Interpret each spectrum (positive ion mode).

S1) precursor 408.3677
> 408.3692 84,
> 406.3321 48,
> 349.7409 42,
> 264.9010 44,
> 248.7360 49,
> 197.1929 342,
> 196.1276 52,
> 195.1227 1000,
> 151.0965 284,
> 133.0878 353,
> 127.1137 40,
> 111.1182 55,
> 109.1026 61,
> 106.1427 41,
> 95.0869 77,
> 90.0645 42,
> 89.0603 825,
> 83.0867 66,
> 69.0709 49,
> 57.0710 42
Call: [M+NH4]+ of C22H46O5; a weak lead is 2-[2-[2-(2-tetradecoxyethoxy)ethoxy]ethoxy]ethanol, CCCCCCCCCCCCCCOCCOCCOCCOCCO or something close to it. Confidence 0.59. RT 11.7 min.
Peak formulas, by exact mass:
57.0710 = C4H9+
69.0709 = C5H9+
83.0867 = C6H11+
95.0869 = C7H11+
109.1026 = C8H13+
111.1182 = C8H15+
127.1137 = C8H15O+
151.0965 = C6H15O4+
195.1227 = C8H19O5+
408.3692 = precursor
Structure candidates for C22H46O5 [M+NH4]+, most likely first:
2-[2-[2-(2-tetradecoxyethoxy)ethoxy]ethoxy]ethanol, CCCCCCCCCCCCCCOCCOCCOCCOCCO 59%
none of these 41%

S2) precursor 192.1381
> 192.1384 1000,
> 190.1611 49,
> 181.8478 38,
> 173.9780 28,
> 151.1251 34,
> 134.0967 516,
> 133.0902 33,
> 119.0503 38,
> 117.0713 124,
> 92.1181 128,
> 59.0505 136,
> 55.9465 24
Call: Ion C12H18NO+, likely [M+H]+ of C12H17NO; structure open. Confidence 0.80. RT 11.7 min.
Peak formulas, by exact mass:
59.0505 = C3H7O+
117.0713 = C9H9+
119.0503 = C8H7O+
134.0967 = C9H12N+
192.1384 = precursor
Structure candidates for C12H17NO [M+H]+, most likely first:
3,5-dimethyl-2-phenylmorpholine, CC1COC(c2ccccc2)C(C)N1 38%
2,5-dimethyl-2-phenylmorpholine, CC1COC(C)(c2ccccc2)CN1 3%
none of these 59%

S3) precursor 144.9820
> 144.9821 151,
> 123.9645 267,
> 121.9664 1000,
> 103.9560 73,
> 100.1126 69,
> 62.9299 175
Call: Likely inorganic or metal-containing ion. Confidence 0.80. RT 11.7 min.

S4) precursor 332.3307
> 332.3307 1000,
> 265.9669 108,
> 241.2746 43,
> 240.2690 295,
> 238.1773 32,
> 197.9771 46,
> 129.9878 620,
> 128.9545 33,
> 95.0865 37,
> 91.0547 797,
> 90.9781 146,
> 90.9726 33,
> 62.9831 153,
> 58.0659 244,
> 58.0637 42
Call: [M]+ of C23H42N; a weak lead is Benzyl-dimethyl-tetradecylammonium, CCCCCCCCCCCCCC[N+](C)(C)Cc1ccccc1 or something close to it. Likely class: Benzene and substituted derivatives. Confidence 0.67. RT 11.7 min.
Peak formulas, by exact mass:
58.0659 = C3H8N+
91.0547 = C7H7+
95.0865 = C7H11+
240.2690 = C16H34N+
332.3307 = precursor
Structure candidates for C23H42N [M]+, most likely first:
Benzyl-dimethyl-tetradecylammonium, CCCCCCCCCCCCCC[N+](C)(C)Cc1ccccc1 44%
none of these 56%

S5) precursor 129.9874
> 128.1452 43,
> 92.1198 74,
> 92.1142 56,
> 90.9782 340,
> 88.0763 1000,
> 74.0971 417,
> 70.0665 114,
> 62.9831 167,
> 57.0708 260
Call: Not annotated. RT 11.7 min.

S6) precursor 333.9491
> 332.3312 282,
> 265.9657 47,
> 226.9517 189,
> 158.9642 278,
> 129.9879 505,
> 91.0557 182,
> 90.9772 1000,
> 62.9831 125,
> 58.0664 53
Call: Likely inorganic or metal-containing ion. Confidence 0.80. RT 11.7 min.

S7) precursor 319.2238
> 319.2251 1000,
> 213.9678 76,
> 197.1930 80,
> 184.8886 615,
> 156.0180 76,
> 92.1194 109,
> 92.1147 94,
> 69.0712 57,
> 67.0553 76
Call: The ion is C18H32NaO3+. This ion alone may not settle the call. RT 11.7 min.

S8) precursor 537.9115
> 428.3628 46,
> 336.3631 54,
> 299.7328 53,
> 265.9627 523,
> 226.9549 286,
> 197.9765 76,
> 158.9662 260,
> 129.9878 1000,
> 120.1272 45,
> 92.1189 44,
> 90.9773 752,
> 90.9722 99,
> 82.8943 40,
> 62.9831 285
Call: Likely inorganic or metal-containing ion. Confidence 0.80. RT 11.7 min.

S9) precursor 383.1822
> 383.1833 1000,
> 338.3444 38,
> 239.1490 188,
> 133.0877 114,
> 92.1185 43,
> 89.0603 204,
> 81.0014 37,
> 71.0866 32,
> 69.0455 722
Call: Small ions: 89.0603 C4H9O2+, 69.0455 C3H5N2+. Often a marker: 89.0603 (polyethylene glycol unit); isomers are possible. RT 11.8 min.

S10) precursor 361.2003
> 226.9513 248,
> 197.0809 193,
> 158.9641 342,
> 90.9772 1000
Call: Tentative composition C21H29O5+. The call may need more than this one scan. Some main peaks are unassigned, so the spectrum may be mixed. RT 11.8 min.

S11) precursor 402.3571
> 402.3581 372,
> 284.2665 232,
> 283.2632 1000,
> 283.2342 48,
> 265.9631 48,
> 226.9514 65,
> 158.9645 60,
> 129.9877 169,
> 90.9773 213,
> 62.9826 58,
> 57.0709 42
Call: Tentative composition C23H48NO4+. Confidence 0.60. RT 11.8 min.
Peak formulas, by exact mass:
57.0709 = C4H9+
283.2632 = C18H35O2+
402.3581 = precursor
Structure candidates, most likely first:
2-hexadecanoyloxyethyl-bis(2-hydroxyethyl)-methylazanium, CCCCCCCCCCCCCCCC(=O)OCC[N+](C)(CCO)CCO as [M]+ 37%
2-(2-prop-2-enoxyethoxy)ethyl hexadecanoate, C=CCOCCOCCOC(=O)CCCCCCCCCCCCCCC as [M+NH4]+ 4%
none of these 59%

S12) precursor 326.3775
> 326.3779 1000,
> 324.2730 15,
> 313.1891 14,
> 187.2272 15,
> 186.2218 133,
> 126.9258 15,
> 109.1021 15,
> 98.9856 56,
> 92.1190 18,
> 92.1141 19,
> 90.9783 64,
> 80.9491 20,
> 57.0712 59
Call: Tentative composition C22H48N+. RT 11.8 min.

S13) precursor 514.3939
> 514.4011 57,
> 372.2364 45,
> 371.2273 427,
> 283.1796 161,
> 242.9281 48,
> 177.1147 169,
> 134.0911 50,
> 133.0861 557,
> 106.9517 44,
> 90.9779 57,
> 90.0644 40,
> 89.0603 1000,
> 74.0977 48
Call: Tentatively CCCCCCCCCOCCOCCOCCOCCOCCOCCOCCOCCO (C25H52O9, [M+NH4]+). Likely class: Organooxygen compounds. This scan alone may not settle the call. Confidence 0.58. RT 11.8 min.
Peak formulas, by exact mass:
89.0603 = C4H9O2+
133.0861 = C6H13O3+
371.2273 = C16H35O9+
514.4011 = precursor
Structure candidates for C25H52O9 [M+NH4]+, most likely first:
CCCCCCCCCOCCOCCOCCOCCOCCOCCOCCOCCO 58%
none of these 42%

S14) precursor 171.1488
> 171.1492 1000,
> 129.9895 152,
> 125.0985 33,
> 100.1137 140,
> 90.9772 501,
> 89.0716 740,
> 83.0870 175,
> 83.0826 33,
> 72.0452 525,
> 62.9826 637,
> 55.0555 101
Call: Tentatively 3-Cyclohexyl-1,1-dimethylurea, CN(C)C(=O)NC1CCCCC1 (C9H18N2O, [M+H]+). Confidence 0.70. RT 11.8 min.
Peak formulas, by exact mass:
55.0555 = C4H7+
72.0452 = C3H6NO+
83.0870 = C6H11+
89.0716 = C3H9N2O+
100.1137 = C6H14N+
171.1492 = precursor
Structure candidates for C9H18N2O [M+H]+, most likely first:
3-Cyclohexyl-1,1-dimethylurea, CN(C)C(=O)NC1CCCCC1 70%
none of these 30%

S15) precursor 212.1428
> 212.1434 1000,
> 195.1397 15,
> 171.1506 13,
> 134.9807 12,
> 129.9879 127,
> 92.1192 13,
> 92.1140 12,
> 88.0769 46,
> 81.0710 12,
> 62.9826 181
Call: Small ions: 81.0710 C6H9+. RT 11.8 min.

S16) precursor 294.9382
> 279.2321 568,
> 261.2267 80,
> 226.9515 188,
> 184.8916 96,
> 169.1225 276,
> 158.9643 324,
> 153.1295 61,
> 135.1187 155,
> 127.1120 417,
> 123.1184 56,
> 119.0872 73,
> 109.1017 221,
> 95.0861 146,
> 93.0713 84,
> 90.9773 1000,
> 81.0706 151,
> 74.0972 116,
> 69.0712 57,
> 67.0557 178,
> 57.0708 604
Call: Likely inorganic or metal-containing ion. This scan alone may not settle the call. Confidence 0.78. RT 11.8 min.

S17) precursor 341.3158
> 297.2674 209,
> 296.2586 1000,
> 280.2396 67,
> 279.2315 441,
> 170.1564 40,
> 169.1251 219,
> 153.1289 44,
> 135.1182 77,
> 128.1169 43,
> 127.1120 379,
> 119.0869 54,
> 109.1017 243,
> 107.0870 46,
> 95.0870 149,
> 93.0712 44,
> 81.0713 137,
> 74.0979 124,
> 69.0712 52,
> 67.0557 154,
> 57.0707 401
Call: Tentative composition C20H41N2O2+. Confidence 0.69. RT 11.8 min.
Peak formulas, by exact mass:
57.0707 = C4H9+
67.0557 = C5H7+
69.0712 = C5H9+
74.0979 = C4H12N+
81.0713 = C6H9+
93.0712 = C7H9+
95.0870 = C7H11+
107.0870 = C8H11+
109.1017 = C8H13+
119.0869 = C9H11+
127.1120 = C8H15O+
135.1182 = C10H15+
153.1289 = C10H17O+
296.2586 = C18H34NO2+

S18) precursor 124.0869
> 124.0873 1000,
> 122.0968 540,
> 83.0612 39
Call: Tentative composition C6H10N3+. RT 11.8 min.

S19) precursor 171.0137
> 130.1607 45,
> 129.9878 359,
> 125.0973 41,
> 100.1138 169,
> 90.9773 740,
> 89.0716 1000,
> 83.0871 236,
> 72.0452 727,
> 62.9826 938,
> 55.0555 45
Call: No confident match or formula. RT 11.8 min.

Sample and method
Source given for the study: Law enforcement seizures, Powder
Extract: methanol
Material: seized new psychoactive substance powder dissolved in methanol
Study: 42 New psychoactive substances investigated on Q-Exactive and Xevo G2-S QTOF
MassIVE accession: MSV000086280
